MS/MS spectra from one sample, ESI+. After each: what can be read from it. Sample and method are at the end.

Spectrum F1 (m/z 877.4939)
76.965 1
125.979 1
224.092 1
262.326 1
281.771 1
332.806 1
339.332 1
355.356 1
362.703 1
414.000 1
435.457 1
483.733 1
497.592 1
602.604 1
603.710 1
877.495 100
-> Tentative composition C38H78NaO20+. This ion alone may not settle the call. Retention 8.2 min.

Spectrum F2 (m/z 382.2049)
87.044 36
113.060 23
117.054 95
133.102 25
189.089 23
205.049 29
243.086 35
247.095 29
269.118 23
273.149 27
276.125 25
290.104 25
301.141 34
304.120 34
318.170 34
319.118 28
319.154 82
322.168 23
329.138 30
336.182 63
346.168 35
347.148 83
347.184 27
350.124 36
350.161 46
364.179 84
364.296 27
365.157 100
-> Tentative composition C16H32NO9+. The call may need more than this one scan. Retention 8.2 min.

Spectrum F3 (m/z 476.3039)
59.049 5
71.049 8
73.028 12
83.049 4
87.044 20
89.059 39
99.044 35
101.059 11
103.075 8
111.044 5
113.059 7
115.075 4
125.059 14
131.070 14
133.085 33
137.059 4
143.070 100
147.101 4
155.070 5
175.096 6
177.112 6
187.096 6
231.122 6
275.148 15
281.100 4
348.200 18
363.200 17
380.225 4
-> Ion C20H46NO11+, likely [M+NH4]+ of C20H42O11; structure open. Confidence 0.81. Retention 8.2 min.
Peaks: m/z 59.049 C3H7O+; m/z 71.049 C4H7O+; m/z 73.028 C3H5O2+; m/z 87.044 C4H7O2+; m/z 89.059 C4H9O2+; m/z 99.044 C5H7O2+; m/z 101.059 C5H9O2+; m/z 103.075 C5H11O2+; m/z 111.044 C6H7O2+; m/z 113.059 C6H9O2+; m/z 125.059 C7H9O2+; m/z 131.070 C6H11O3+; m/z 133.085 C6H13O3+; m/z 143.070 C7H11O3+; m/z 155.070 C8H11O3+; m/z 175.096 C8H15O4+; m/z 177.112 C8H17O4+; m/z 187.096 C9H15O4+; m/z 231.122 C11H19O5+; m/z 363.200 C17H31O8+
Ranked candidates for C20H42O11 [M+NH4]+: decaethylene glycol, OCCOCCOCCOCCOCCOCCOCCOCCOCCOCCO: 12%; other: 88%

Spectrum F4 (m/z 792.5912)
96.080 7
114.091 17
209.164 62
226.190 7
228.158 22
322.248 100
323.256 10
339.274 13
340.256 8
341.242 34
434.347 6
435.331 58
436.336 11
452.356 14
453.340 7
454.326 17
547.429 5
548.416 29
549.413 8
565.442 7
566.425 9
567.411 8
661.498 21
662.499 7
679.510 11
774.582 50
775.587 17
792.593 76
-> Neutral losses: H2O to 774.582. Low-mass fragments fit 114.091 C6H12NO+, 96.080 C6H10N+. Retention 8.3 min.

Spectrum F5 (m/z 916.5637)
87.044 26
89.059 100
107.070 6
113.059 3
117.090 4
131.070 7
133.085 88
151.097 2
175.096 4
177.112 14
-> Likely OCCOCCOCCOCCOCCOCCOCCOCCOCCOCCOCCOCCOCCOCCOCCOCCOCCOCCOCCOCCO (C40H82O21, [M+NH4]+). Likely class: Organooxygen compounds. Confidence 0.77. Retention 8.4 min.
Peaks: m/z 87.044 C4H7O2+; m/z 89.059 C4H9O2+; m/z 107.070 C4H11O3+; m/z 117.090 C6H13O2+; m/z 131.070 C6H11O3+; m/z 133.085 C6H13O3+; m/z 177.112 C8H17O4+
Ranked candidates for C40H82O21 [M+NH4]+: OCCOCCOCCOCCOCCOCCOCCOCCOCCOCCOCCOCCOCCOCCOCCOCCOCCOCCOCCOCCO: 77%; other: 23%

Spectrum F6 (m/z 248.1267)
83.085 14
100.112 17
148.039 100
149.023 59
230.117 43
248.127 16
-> Likely 2-(cyclohexylcarbamoyl)benzoic acid, O=C(O)c1ccccc1C(=O)NC1CCCCC1 (C14H17NO3, [M+H]+). Likely class: Benzene and substituted derivatives. Confidence 0.76. Retention 8.4 min.
Peaks: m/z 83.085 C6H11+; m/z 100.112 C6H14N+; m/z 148.039 C8H6NO2+; m/z 149.023 C8H5O3+ (loss of C6H13N); m/z 230.117 C14H16NO2+ (loss of H2O); m/z 248.127 C14H18NO3+ (precursor)
Ranked candidates for C14H17NO3 [M+H]+: 2-(cyclohexylcarbamoyl)benzoic acid, O=C(O)c1ccccc1C(=O)NC1CCCCC1: 76%; other: 24%

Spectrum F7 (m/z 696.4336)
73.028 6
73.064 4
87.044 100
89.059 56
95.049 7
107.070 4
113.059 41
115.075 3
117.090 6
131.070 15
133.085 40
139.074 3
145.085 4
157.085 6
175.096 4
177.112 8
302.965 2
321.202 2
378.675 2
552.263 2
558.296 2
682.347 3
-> Tentatively HO-PEG15-OH, OCCOCCOCCOCCOCCOCCOCCOCCOCCOCCOCCOCCOCCOCCOCCO (C30H62O16, [M+NH4]+). Confidence 0.53. Retention 8.5 min.
Peaks: m/z 73.028 C3H5O2+; m/z 73.064 C4H9O+; m/z 87.044 C4H7O2+; m/z 89.059 C4H9O2+; m/z 95.049 C6H7O+; m/z 113.059 C6H9O2+; m/z 117.090 C6H13O2+; m/z 131.070 C6H11O3+; m/z 133.085 C6H13O3+; m/z 157.085 C8H13O3+; m/z 175.096 C8H15O4+; m/z 177.112 C8H17O4+
Ranked candidates for C30H62O16 [M+NH4]+: HO-PEG15-OH, OCCOCCOCCOCCOCCOCCOCCOCCOCCOCCOCCOCCOCCOCCOCCO: 53%; COC(COCCOCCOCCOCCOCCOCCOCCOCCOCCOCCOCCOCCOCCO)OC (in silico): 3%; other: 44%

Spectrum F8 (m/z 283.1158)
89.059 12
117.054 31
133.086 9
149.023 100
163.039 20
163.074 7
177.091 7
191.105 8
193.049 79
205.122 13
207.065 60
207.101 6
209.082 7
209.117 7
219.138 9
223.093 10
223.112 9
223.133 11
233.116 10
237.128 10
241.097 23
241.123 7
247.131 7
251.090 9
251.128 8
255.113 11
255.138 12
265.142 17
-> Candidate ion formulas, none certain: C14H19O6+ (67% of fragment height). If right, neutral C14H18O6, [M+H]+. Under C14H19O6+: fragment formulas: 251.090 C13H15O5+, 209.117 C12H17O3+, 207.101 C12H15O3+, 207.065 C11H11O4+, 205.122 C13H17O2+, 193.049 C10H9O4+, 191.105 C12H15O2+, 177.091 C11H13O2+, 163.074 C10H11O2+, 163.039 C9H7O3+, 149.023 C8H5O3+, 133.086 C6H13O3+, 117.054 C5H9O3+, 89.059 C4H9O2+. Retention 8.6 min.

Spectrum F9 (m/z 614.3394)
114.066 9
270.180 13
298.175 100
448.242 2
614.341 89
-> Low-mass fragments fit 114.066 C4H8N3O+. Candidate ion formulas, none certain: C33H48N3O8+ (93% of fragment height). Retention 8.6 min.

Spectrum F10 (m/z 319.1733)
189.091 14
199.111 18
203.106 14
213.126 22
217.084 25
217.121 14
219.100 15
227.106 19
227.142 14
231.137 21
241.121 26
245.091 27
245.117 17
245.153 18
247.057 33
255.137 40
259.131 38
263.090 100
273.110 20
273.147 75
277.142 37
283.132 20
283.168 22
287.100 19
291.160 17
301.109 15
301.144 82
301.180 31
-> Tentative composition C15H27O7+. This ion alone may not settle the call. Retention 8.6 min.

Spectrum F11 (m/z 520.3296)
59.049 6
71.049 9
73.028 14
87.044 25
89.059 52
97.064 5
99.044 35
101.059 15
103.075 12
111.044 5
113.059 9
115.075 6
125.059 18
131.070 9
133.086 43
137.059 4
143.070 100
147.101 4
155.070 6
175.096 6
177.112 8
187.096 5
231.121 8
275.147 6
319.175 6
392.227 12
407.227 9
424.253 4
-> Ion C22H50NO12+, likely [M+NH4]+ of C22H46O12; structure open. Confidence 0.81. Retention 8.7 min.
Peaks: m/z 59.049 C3H7O+; m/z 71.049 C4H7O+; m/z 73.028 C3H5O2+; m/z 87.044 C4H7O2+; m/z 89.059 C4H9O2+; m/z 97.064 C6H9O+; m/z 99.044 C5H7O2+; m/z 101.059 C5H9O2+; m/z 103.075 C5H11O2+; m/z 111.044 C6H7O2+; m/z 113.059 C6H9O2+; m/z 115.075 C6H11O2+; m/z 125.059 C7H9O2+; m/z 131.070 C6H11O3+; m/z 133.086 C6H13O3+; m/z 137.059 C8H9O2+; m/z 143.070 C7H11O3+; m/z 147.101 C7H15O3+; m/z 155.070 C8H11O3+; m/z 175.096 C8H15O4+; m/z 177.112 C8H17O4+; m/z 187.096 C9H15O4+; m/z 231.121 C11H19O5+; m/z 275.147 C13H23O6+; m/z 407.227 C19H35O9+; m/z 424.253 C19H38NO9+ (loss of C3H12O3)
Ranked candidates for C22H46O12 [M+NH4]+: undecaethylene glycol, OCCOCCOCCOCCOCCOCCOCCOCCOCCOCCOCCO: 10%; other: 90%

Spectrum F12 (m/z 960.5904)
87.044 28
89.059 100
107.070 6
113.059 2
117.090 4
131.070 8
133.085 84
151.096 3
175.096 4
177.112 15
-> Likely OCCOCCOCCOCCOCCOCCOCCOCCOCCOCCOCCOCCOCCOCCOCCOCCOCCOCCOCCOCCOCCO (C42H86O22, [M+NH4]+). Likely class: Organooxygen compounds. Confidence 0.77. Retention 8.7 min.
Peaks: m/z 87.044 C4H7O2+; m/z 89.059 C4H9O2+; m/z 107.070 C4H11O3+; m/z 117.090 C6H13O2+; m/z 131.070 C6H11O3+; m/z 133.085 C6H13O3+; m/z 177.112 C8H17O4+
Ranked candidates for C42H86O22 [M+NH4]+: OCCOCCOCCOCCOCCOCCOCCOCCOCCOCCOCCOCCOCCOCCOCCOCCOCCOCCOCCOCCOCCO: 77%; other: 23%

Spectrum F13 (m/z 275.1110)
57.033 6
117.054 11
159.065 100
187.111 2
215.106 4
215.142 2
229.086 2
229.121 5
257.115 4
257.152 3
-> Tentative composition C12H19O7+. Confidence 0.57. Retention 8.8 min.
Peaks: m/z 57.033 C3H5O+; m/z 117.054 C5H9O3+; m/z 159.065 C7H11O4+
Ranked candidates for C12H18O7 [M+H]+: 2,3-diacetyloxypropyl 4-oxopentanoate, CC(=O)CCC(=O)OCC(COC(C)=O)OC(C)=O: 9%; CC(=O)CCC(=O)OC(COC(C)=O)COC(C)=O (in silico): 8%; other: 83%

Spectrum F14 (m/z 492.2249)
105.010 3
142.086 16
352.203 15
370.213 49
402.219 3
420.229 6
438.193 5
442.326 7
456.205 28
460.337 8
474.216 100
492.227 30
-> Neutral losses: H2O to 474.216, 2 H2O to 456.205. Low-mass fragments fit 142.086 C7H12NO2+. Candidate ion formulas, none certain: C28H36ClNNaO3+ (89% of fragment height). Retention 8.8 min.

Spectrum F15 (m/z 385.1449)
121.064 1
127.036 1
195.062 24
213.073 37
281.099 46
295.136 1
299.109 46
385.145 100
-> Likely CC(O)CC(=O)OC(C)CC(=O)OC(C)CC(=O)OC(C)CC(=O)O (C16H26O9, [M+Na]+). Likely class: Carboxylic acids and derivatives. Confidence 0.78. Retention 8.8 min.
Peaks: m/z 195.062 C8H12NaO4+; m/z 213.073 C8H14NaO5+; m/z 281.099 C12H18NaO6+; m/z 299.109 C12H20NaO7+ (loss of C4H6O2); m/z 385.145 C16H26NaO9+ (precursor)
Ranked candidates for C16H26O9 [M+Na]+: CC(O)CC(=O)OC(C)CC(=O)OC(C)CC(=O)OC(C)CC(=O)O: 78%; other: 22%

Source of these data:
Source given for the study: environmental samples
MS platform: LTQ Orbitrap Elite
Study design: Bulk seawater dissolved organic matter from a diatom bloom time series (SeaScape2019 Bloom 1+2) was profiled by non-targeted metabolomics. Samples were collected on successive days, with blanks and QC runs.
Material: bulk seawater dissolved organic matter
Extract: solid phase extraction, PPL 200 mg
Study: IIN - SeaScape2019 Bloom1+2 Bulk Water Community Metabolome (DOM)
